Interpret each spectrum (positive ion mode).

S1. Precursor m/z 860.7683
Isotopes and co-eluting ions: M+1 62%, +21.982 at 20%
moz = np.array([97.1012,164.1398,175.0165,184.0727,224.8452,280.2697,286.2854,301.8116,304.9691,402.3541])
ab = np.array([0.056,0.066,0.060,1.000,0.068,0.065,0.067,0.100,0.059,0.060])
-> By mass alone: 164.1398 C6H18N3O2+, 97.1012 C7H13+. Eluted at 16.7 min. Energy setting: 25.

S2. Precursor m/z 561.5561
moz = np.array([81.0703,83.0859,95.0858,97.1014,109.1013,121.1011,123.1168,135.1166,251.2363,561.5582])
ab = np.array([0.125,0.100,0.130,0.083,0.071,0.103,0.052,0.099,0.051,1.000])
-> By mass alone: 121.1011 C9H13+, 95.0858 C7H11+, 81.0703 C6H9+. Candidate ion formulas, none certain: C36H74NaO2+, score 0.09. The spectrum may be mixed. Eluted at 16.7 min. Energy setting: 25.

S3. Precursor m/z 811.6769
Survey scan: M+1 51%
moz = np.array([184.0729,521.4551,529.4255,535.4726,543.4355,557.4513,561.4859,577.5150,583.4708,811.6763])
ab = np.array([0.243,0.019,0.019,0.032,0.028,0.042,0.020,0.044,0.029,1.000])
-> No annotation. Eluted at 16.7 min. Energy setting: 25.

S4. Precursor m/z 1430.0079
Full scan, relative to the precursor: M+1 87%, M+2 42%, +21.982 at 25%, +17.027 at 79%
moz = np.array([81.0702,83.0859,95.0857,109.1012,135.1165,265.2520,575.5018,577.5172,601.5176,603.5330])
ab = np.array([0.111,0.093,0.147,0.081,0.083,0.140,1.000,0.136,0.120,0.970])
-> The ion is C79H147O17P2+. Some main peaks are unassigned, so the spectrum may be mixed. Eluted at 16.7 min. Energy setting: 25.

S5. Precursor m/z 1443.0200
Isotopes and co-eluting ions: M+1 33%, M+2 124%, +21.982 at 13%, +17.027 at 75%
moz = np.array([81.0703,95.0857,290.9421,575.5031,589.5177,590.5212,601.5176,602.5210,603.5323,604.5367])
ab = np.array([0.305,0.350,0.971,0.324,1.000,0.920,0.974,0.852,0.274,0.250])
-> By mass alone: 95.0857 C7H11+, 81.0703 C6H9+. Eluted at 16.7 min. Energy setting: 25.

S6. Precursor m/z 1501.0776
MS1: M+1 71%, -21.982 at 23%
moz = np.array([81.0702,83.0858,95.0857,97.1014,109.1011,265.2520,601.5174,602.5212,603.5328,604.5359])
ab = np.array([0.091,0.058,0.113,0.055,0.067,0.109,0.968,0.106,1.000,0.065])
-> Best ion formula, uncertain: C83H156NO17P2+. Some main peaks are unassigned, so the spectrum may be mixed. Eluted at 16.7 min. Energy setting: 25.

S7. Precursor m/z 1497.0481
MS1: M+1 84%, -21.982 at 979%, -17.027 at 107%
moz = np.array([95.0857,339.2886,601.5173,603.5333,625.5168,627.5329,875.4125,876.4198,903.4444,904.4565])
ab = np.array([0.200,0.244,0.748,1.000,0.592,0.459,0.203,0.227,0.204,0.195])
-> Best ion formula, uncertain: C81H153NNaO17P2+. This ion alone may not settle the call. Some main peaks are unassigned, so the spectrum may be mixed. Eluted at 16.7 min. Energy setting: 25.

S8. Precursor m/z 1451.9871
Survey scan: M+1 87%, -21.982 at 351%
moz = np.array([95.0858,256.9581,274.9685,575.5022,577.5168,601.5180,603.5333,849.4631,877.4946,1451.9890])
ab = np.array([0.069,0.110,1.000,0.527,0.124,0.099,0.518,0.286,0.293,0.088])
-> Ion C79H146NaO17P2+, likely [M+Na]+ of C79H146O17P2; structure open. Some main peaks are unassigned, so the spectrum may be mixed. Eluted at 16.7 min. Energy setting: 25.

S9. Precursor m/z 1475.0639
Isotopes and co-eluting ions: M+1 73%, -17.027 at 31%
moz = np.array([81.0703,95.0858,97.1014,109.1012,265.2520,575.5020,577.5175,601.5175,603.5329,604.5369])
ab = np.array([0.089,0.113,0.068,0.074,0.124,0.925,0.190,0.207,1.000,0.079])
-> The ion is C81H154NO17P2+. Some main peaks are unassigned, so the spectrum may be mixed. Eluted at 16.7 min. Energy setting: 25.

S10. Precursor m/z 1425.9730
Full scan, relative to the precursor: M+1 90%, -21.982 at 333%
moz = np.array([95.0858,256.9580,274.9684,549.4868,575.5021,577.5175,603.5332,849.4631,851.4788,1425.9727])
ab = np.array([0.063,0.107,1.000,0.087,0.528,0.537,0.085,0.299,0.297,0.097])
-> Tentatively the lipid CL 68:3 (C77H144O17P2, [M+Na]+). Some main peaks are unassigned, so the spectrum may be mixed. Eluted at 16.7 min. Energy setting: 25.

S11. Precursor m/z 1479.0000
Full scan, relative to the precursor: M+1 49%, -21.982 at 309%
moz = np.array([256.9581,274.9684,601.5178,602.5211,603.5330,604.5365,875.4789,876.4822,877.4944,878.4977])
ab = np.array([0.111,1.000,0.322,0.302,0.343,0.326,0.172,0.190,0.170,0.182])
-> Not annotated. Eluted at 16.7 min. Energy setting: 25.

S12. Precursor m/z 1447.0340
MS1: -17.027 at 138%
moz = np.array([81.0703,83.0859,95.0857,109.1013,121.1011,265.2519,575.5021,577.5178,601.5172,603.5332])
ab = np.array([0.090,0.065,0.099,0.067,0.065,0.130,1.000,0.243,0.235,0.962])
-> The ion is C79H150NO17P2+. Some main peaks are unassigned, so the spectrum may be mixed. Eluted at 16.7 min. Energy setting: 25.

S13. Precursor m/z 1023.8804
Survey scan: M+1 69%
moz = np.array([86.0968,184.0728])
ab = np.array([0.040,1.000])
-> [M+H]+ of C61H119N2O7P; a weak lead is CCCCCCCCC=CCCCCCC(=O)NC(COP(=O)([O-])OCC[N+](C)(C)C)C(C=CCCCCCCCCCCC)OC(=O)CCCCCCCCCCCCCCCCCCCCCCC or something close to it. (p = 0.51). Eluted at 16.8 min. Energy setting: 25.

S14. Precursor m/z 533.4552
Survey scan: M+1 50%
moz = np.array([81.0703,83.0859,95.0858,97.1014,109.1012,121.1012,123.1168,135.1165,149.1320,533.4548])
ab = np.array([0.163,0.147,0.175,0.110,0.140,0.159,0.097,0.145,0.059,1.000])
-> Best ion formula, uncertain: C34H61O4+. (p = 0.74). Eluted at 16.8 min. Energy setting: 25.

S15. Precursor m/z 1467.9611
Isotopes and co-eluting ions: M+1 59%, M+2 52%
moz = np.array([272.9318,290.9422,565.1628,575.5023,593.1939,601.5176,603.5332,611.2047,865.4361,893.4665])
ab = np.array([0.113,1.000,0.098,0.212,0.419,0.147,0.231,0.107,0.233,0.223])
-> The ion is C79H146KO17P2+. This ion alone may not settle the call. Some main peaks are unassigned, so the spectrum may be mixed. Eluted at 16.8 min. Energy setting: 25.

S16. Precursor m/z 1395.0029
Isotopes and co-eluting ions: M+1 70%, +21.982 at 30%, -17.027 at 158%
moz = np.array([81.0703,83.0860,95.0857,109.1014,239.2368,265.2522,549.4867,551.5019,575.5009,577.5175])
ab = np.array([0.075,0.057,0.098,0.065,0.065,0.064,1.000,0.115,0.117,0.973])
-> Best ion formula, uncertain: C75H146NO17P2+. Some main peaks are unassigned, so the spectrum may be mixed. Eluted at 16.8 min. Energy setting: 25.

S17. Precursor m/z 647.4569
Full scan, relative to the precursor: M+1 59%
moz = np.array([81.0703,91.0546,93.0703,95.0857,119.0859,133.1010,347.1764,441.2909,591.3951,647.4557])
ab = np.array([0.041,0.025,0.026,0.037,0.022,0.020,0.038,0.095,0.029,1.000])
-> Precursor loses C4H8 to 591.3951. Ion C42H64O3P+, likely [M+H]+ of C42H63O3P; structure open. Likely class: Benzene and substituted derivatives. This scan alone may not settle the call. (p = 0.89). Eluted at 16.8 min. Energy setting: 25.
Structure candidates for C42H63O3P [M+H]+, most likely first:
  Irgafos 168, CC(C)(C)c1ccc(OP(Oc2ccc(C(C)(C)C)cc2C(C)(C)C)Oc2ccc(C(C)(C)C)cc2C(C)(C)C)c(C(C)(C)C)c1: 0.38
  tris(3,5-ditert-butylphenyl) phosphite, CC(C)(C)c1cc(OP(Oc2cc(C(C)(C)C)cc(C(C)(C)C)c2)Oc2cc(C(C)(C)C)cc(C(C)(C)C)c2)cc(C(C)(C)C)c1: 0.03
  not listed: 0.59

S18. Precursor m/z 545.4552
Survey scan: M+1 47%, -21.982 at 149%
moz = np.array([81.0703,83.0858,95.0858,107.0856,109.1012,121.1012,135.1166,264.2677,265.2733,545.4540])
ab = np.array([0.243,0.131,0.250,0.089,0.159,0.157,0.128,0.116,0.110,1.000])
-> Ion C35H61O4+, likely [M+H-H2O]+ of C35H62O5; structure open. Likely class: Glycerolipids. (p = 0.84). Eluted at 16.8 min. Energy setting: 25.

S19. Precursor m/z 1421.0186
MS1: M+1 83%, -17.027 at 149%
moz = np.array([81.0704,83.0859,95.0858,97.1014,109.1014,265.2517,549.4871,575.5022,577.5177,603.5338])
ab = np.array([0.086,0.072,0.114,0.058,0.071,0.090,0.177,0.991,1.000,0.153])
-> The ion is C77H148NO17P2+. Some main peaks are unassigned, so the spectrum may be mixed. Eluted at 16.8 min. Energy setting: 25.

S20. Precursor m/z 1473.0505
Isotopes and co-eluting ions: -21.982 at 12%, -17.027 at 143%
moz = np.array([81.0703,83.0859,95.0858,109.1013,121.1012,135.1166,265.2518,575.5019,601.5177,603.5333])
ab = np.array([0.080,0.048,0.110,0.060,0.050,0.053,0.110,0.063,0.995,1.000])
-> The ion is C81H152NO17P2+. Some main peaks are unassigned, so the spectrum may be mixed. Eluted at 16.8 min. Energy setting: 25.

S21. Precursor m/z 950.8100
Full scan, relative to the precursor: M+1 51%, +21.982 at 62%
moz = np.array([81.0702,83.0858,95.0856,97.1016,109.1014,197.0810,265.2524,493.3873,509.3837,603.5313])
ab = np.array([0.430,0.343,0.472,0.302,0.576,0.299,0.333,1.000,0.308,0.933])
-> By mass alone: 109.1014 C8H13+, 95.0856 C7H11+, 81.0702 C6H9+. Eluted at 16.8 min. Energy setting: 25.

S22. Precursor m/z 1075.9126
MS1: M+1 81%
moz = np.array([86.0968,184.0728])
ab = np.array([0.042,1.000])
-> [M+H]+ of C65H123N2O7P; a weak lead is CCCCCC=CCC=CCCCCCCCCCCCC(=O)NC(COP(=O)([O-])OCC[N+](C)(C)C)C(C=CCCCCCCCCCCCCC)OC(=O)CCCCCCCCCC=CCCCCCCCC or something close to it. (p = 0.51). Eluted at 16.8 min. Energy setting: 25.

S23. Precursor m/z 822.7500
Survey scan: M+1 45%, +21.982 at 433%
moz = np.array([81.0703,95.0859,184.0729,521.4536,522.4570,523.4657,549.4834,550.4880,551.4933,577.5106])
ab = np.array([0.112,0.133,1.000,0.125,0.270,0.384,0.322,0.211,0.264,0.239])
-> By mass alone: 95.0859 C7H11+, 81.0703 C6H9+. Eluted at 16.8 min. Energy setting: 25.

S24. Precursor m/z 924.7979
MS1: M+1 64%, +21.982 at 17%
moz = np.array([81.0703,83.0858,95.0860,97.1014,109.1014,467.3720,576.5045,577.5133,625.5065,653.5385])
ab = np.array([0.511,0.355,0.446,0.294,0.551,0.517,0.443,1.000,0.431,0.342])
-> The ion is C59H106NO6+. (p = 0.94). Eluted at 16.8 min. Energy setting: 25.

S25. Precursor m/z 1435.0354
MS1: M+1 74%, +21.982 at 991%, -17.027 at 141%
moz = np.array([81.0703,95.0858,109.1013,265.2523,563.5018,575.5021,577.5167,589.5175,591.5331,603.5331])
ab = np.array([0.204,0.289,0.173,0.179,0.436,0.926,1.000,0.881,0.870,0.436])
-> By mass alone: 109.1013 C8H13+, 95.0858 C7H11+, 81.0703 C6H9+. Eluted at 16.8 min. Energy setting: 25.

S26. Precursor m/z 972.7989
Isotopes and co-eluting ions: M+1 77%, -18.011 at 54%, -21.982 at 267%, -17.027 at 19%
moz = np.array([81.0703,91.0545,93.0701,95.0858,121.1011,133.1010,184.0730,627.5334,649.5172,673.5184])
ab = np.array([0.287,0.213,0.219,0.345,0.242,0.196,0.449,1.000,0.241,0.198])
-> By mass alone: 121.1011 C9H13+, 95.0858 C7H11+, 81.0703 C6H9+. Eluted at 16.8 min. Energy setting: 25.

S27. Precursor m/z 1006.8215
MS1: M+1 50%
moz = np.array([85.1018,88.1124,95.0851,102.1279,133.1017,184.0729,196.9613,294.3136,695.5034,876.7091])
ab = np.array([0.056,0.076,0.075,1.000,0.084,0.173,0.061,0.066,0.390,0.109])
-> By mass alone: 133.1017 C10H13+, 102.1279 C6H16N+, 88.1124 C5H14N+. Eluted at 16.8 min. Energy setting: 25.

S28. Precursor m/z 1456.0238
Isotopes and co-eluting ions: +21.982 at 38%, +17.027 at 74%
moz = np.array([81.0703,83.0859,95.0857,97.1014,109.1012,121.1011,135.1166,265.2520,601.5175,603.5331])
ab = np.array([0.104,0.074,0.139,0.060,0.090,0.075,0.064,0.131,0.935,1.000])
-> The ion is C81H149O17P2+. Some main peaks are unassigned, so the spectrum may be mixed. Eluted at 16.8 min. Energy setting: 25.

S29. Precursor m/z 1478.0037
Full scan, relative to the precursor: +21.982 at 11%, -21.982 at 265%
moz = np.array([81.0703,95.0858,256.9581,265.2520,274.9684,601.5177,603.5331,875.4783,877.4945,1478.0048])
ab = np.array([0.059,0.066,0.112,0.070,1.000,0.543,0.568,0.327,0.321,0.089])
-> Tentatively the lipid CL 72:5 (C81H148O17P2, [M+Na]+). Some main peaks are unassigned, so the spectrum may be mixed. Eluted at 16.9 min. Energy setting: 25.

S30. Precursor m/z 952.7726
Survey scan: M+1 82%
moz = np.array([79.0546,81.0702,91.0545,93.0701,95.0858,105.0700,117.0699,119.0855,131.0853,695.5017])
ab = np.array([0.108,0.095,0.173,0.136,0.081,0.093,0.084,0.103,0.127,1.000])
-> Best ion formula, uncertain: C63H102NO5+. Eluted at 16.9 min. Energy setting: 25.

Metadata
Species: Homo sapiens
Instrument: ABI Sciex 6600 TripleTOF
Material: Cultured cells
Strain: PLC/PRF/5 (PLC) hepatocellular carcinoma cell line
Genotype: wild type
This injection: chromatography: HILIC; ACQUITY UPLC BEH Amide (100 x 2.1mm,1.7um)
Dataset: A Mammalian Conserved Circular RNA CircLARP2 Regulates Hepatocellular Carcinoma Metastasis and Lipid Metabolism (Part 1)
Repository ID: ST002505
